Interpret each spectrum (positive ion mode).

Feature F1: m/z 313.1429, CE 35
  295.167=3
  193.134=11
  165.139=3
  149.023=38 (C8H5O3+)
  109.065=2
  91.055=100 (C7H7+)
Call: Likely Benzyl butyl phthalate, CCCCOC(=O)c1ccccc1C(=O)OCc1ccccc1 or a close isomer (C19H20O4, [M+H]+). Likely class: Benzene and substituted derivatives. (p = 0.86). RT 4.1 min.
Candidates for C19H20O4 [M+H]+, with the chance of each: Benzyl butyl phthalate, CCCCOC(=O)c1ccccc1C(=O)OCc1ccccc1: 0.86; other: 0.14

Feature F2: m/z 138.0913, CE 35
  138.092=100 (precursor)
  121.089=7
  120.081=2 (C8H10N+ (loss of H2O))
  62.041=2
Call: Ion C8H12NO+, likely [M+H]+ of C8H11NO; structure open. (p = 0.84). RT 4.1 min.

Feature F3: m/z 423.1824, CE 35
  212.095=100 (C7H18NO4S+)
  90.092=2
Call: Ion formula probably C14H35N2O8S2+. This ion alone may not settle the call. (p = 0.88). RT 4.2 min.

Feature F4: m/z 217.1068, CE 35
  217.108=16 (precursor)
  173.082=40 (C8H13O4+ (loss of C2H4O))
  155.070=100 (C8H11O3+ (loss of C2H6O2))
  142.843=11
  129.055=14 (C6H9O3+ (loss of C4H8O2))
  111.045=68 (C6H7O2+)
  97.066=14 (C6H9O+)
  96.993=9 (C4HO3+)
  89.061=12 (C4H9O2+)
  85.066=12 (C5H9O+)
Call: Tentatively Lactone G (AA-DEG), O=C1CCCCC(=O)OCCOCCO1 or a related isomer (C10H16O5, [M+H]+). (p = 0.62). RT 4.2 min.
Candidates, with the chance of each: Lactone G (AA-DEG), O=C1CCCCC(=O)OCCOCCO1 as [M+H]+: 0.31; bis(2-hydroxyethyl) hexanedioate, O=C(CCCCC(=O)OCCO)OCCO as [M+H-H2O]+: 0.07; 6-[2-(2-hydroxyethoxy)ethoxy]-6-oxohexanoic acid, O=C(O)CCCCC(=O)OCCOCCO as [M+H-H2O]+: 0.06; other: 0.56

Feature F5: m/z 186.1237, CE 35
  186.124=100 (precursor)
  140.118=4 (C7H14N3+ (loss of CH2O2))
  128.031=1
  110.061=1 (C6H8NO+ (loss of C2H8N2O))
  100.076=1 (C5H10NO+ (loss of C3H6N2O))
  90.919=1
  81.070=1 (C6H9+)
  72.081=1 (C4H10N+)
  71.015=1
  65.014=1 (C3HN2+)
Call: Ion formula probably C8H16N3O2+. The call may need more than this one scan. (p = 0.71). RT 4.2 min.

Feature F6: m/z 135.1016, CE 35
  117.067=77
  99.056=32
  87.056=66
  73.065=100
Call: Tentatively 2-(2-Ethoxyethoxy)ethanol, CCOCCOCCO or a related isomer (C6H14O3, [M+H]+). Some main peaks are unassigned, so the spectrum may be mixed. RT 4.5 min.

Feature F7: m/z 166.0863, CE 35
  166.087=17 (precursor)
  120.081=100 (C8H10N+ (loss of CH2O2))
  118.086=8
  102.022=7
  96.971=5
  73.066=11 (C4H9O+ (loss of C5H3NO))
Call: Ion C9H12NO2+, likely [M+H]+ of C9H11NO2; structure open. (p = 0.78). RT 4.3 min.
Candidates for C9H11NO2 [M+H]+, with the chance of each: Phenylalanine, NC(Cc1ccccc1)C(=O)O: 0.11; other: 0.89

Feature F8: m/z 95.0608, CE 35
  95.061=100 (precursor)
  68.050=15 (C4H6N+ (loss of HCN))
  67.055=3
  54.035=2 (C3H4N+ (loss of C2H3N))
  53.998=4
Call: Ion C5H7N2+, likely [M+H]+ of C5H6N2; structure open. (p = 0.74). RT 4.1 min.
Candidates for C5H6N2 [M+H]+, with the chance of each: 2-methylpyrazine, Cc1cnccn1: 0.09; 1-Vinylimidazole, C=Cn1ccnc1: 0.07; other: 0.84

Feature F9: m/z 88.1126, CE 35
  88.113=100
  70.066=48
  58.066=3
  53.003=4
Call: The ion is C5H14N+. RT 4.3 min.

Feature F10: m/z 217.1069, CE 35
  217.108=26 (precursor)
  173.081=60 (C8H13O4+ (loss of C2H4O))
  155.071=100 (C8H11O3+ (loss of C2H6O2))
  119.161=12
  111.044=80 (C6H7O2+)
  91.129=17
Call: Ion formula probably C10H17O5+. (p = 0.54). RT 4.6 min.

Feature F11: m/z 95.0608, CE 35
  95.061=100 (precursor)
  68.050=14 (C4H6N+ (loss of HCN))
  54.035=3 (C3H4N+ (loss of C2H3N))
  53.998=4
Call: Ion C5H7N2+, likely [M+H]+ of C5H6N2; structure open. (p = 0.74). RT 4.5 min.
Candidates for C5H6N2 [M+H]+, with the chance of each: 2-methylpyrazine, Cc1cnccn1: 0.26; other: 0.74

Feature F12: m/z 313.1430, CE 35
  295.166=4
  287.787=2
  210.037=2
  193.134=14
  149.023=39 (C8H5O3+)
  91.055=100 (C7H7+)
Call: Likely Benzyl butyl phthalate, CCCCOC(=O)c1ccccc1C(=O)OCc1ccccc1 or a close isomer (C19H20O4, [M+H]+). Likely class: Benzene and substituted derivatives. (p = 0.86). RT 4.5 min.
Candidates for C19H20O4 [M+H]+, with the chance of each: Benzyl butyl phthalate, CCCCOC(=O)c1ccccc1C(=O)OCc1ccccc1: 0.86; other: 0.14

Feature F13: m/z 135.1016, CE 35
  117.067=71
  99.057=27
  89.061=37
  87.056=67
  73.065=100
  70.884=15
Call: Tentatively 2-(2-Ethoxyethoxy)ethanol, CCOCCOCCO or a related isomer (C6H14O3, [M+H]+). Some main peaks are unassigned, so the spectrum may be mixed. RT 4.1 min.

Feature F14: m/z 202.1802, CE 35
  202.180=100 (precursor)
  102.092=60 (C5H12NO+)
  92.125=5
  64.023=6
  62.061=13 (C2H8NO+)
Call: [M+H]+ of C11H23NO2, probably 4-Hydroxy-1-(2-hydroxyethyl)-2,2,6,6-tetramethylpiperidine, CC1(C)CC(O)CC(C)(C)N1CCO. (p = 0.81). RT 4.5 min.
Candidates for C11H23NO2 [M+H]+, with the chance of each: 4-Hydroxy-1-(2-hydroxyethyl)-2,2,6,6-tetramethylpiperidine, CC1(C)CC(O)CC(C)(C)N1CCO: 0.81; other: 0.19

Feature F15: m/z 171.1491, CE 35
  171.149=32 (precursor)
  154.086=3
  143.118=6 (C7H15N2O+ (loss of C2H4))
  126.092=5 (C7H12NO+ (loss of C2H7N))
  125.108=100 (C7H13N2+ (loss of C2H6O))
  111.081=3
  89.072=33 (C3H9N2O+ (loss of C6H10))
  83.086=8 (C6H11+ (loss of C3H8N2O))
  72.045=22 (C3H6NO+ (loss of C6H13N))
Call: Ion C9H19N2O+, likely [M+H]+ of C9H18N2O; structure open. (p = 0.80) The spectrum may be mixed. RT 4.4 min.

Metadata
Organism: Mus musculus
MS platform: Thermo Q Exactive Orbitrap
Study design: Primary NK cells from human blood and mouse spleen were profiled by metabolomics either freshly isolated or after 3 days of IL-2/IL-15 culture. The design compares naive and cytokine-activated NK cells.
Material: primary NK cells from spleen
Treatment: IL-2 and IL-15 stimulation
Study: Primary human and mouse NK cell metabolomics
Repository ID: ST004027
